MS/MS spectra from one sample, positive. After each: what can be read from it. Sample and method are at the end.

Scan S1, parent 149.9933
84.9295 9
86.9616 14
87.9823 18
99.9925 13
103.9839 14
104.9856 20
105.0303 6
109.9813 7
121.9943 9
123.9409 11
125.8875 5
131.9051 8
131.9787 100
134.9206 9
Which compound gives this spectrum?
Reads as inorganic or metal-containing ion. (p = 0.80). tR 0.6 min.

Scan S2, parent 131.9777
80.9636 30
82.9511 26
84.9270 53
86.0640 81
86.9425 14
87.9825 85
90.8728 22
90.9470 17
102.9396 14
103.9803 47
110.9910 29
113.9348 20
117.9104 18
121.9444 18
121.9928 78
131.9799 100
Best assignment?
Reads as inorganic or metal-containing ion. (p = 0.80). tR 0.6 min.

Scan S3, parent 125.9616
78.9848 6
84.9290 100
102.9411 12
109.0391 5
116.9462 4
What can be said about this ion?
Reads as inorganic or metal-containing ion. (p = 0.80). tR 2.1 min.

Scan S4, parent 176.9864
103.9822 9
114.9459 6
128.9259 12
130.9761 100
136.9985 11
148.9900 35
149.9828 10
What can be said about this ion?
Reads as inorganic or metal-containing ion. (p = 0.65). tR 3.5 min.

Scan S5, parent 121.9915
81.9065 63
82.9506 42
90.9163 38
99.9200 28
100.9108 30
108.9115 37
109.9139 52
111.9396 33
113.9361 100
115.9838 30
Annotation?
Reads as inorganic or metal-containing ion. (p = 0.65). tR 4.4 min.

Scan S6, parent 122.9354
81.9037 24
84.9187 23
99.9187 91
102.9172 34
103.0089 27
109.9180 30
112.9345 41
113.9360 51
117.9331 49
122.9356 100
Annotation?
Reads as inorganic or metal-containing ion. (p = 0.65). tR 4.7 min.

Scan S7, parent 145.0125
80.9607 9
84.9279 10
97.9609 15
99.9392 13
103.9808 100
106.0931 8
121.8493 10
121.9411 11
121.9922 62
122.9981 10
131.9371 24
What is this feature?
Reads as inorganic or metal-containing ion. (p = 0.65). tR 4.9 min.

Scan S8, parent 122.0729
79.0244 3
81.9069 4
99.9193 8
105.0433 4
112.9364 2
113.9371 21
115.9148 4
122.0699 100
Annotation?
Reads as inorganic or metal-containing ion. (p = 0.80). tR 4.9 min.

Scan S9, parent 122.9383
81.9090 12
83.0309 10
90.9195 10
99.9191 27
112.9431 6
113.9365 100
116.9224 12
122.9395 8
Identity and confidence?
Reads as inorganic or metal-containing ion. (p = 0.80). tR 5.0 min.

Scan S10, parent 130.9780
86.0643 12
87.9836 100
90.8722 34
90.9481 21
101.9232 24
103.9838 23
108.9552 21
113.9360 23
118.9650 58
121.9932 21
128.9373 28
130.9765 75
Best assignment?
Reads as inorganic or metal-containing ion. (p = 0.65). tR 5.1 min.

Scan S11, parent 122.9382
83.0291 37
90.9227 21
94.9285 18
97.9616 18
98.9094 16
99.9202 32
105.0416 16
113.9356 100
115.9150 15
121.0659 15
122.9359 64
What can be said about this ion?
Reads as inorganic or metal-containing ion. (p = 0.65). tR 5.8 min.

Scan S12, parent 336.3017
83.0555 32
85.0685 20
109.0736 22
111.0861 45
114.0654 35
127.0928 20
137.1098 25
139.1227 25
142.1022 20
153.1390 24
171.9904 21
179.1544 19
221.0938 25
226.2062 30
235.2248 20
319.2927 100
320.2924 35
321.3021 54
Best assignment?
Not annotated. tR 7.8 min.

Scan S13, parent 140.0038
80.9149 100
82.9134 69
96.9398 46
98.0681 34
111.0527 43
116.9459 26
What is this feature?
Reads as inorganic or metal-containing ion. (p = 0.65). tR 8.3 min.

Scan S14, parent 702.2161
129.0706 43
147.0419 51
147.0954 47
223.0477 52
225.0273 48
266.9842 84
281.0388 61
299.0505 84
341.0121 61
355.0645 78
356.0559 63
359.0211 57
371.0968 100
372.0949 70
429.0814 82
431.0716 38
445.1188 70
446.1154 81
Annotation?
Unknown. tR 8.4 min.

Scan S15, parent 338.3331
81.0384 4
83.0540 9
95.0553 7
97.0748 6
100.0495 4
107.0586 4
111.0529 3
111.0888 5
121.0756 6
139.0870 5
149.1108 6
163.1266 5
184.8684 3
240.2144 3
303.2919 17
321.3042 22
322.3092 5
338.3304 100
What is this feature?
Losses from the precursor: NH3 to 321.3042. tR 9.1 min.

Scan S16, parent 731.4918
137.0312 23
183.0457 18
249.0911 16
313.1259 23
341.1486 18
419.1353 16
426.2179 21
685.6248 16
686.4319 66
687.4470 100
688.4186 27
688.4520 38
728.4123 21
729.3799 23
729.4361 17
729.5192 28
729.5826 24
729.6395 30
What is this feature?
Losses from the precursor: C2H7N to 686.4319. tR 10.0 min.

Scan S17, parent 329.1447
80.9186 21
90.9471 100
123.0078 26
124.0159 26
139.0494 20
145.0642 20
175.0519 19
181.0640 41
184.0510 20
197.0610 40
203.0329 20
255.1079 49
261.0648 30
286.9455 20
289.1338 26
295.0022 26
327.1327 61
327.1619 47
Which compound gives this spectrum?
Not annotated. tR 10.2 min.

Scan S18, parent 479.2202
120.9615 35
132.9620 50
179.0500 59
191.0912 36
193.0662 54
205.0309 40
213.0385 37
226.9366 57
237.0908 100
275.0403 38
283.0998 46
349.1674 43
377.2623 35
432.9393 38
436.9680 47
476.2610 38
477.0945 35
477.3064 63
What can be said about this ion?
Tentative composition C27H31N2O6+. tR 10.3 min.

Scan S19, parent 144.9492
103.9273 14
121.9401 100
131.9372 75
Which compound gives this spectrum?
Reads as inorganic or metal-containing ion. (p = 0.65). tR 10.5 min.

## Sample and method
Acquired on: maXis
Sample metadata: run type: blank
Title: 20200205 FecalKit LCMS Evaluation
